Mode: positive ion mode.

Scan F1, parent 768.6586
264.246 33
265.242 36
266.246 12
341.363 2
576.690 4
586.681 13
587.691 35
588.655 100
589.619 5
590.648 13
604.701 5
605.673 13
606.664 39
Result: Best ion formula, uncertain: C46H88NO7+. What was isolated is the M+2 isotope of that ion. RT = 61.0 min

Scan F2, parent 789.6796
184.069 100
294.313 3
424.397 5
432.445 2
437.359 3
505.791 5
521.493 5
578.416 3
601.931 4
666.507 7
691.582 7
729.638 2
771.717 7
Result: The ion is C45H94N2O6P+. RT = 61.1 min

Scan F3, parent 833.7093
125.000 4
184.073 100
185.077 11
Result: Ion C47H98N2O7P+, likely [M+H]+ of C47H97N2O7P; structure open. RT = 61.2 min.
Peak formulas, by exact mass: 184.073 = C5H15NO4P+

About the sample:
Species: Mus musculus
Instrument: LTQ Orbitrap Velos
Method: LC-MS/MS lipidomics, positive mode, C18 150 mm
Time: 2 days
Extract: MPLEx chloroform/methanol, lipid phase
Strain: C57BL/6J
Treatment: West Nile virus E218A mutant
Material: brain cortex
Title: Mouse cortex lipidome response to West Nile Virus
Keywords: omics, lipidomics, WNV
Accession: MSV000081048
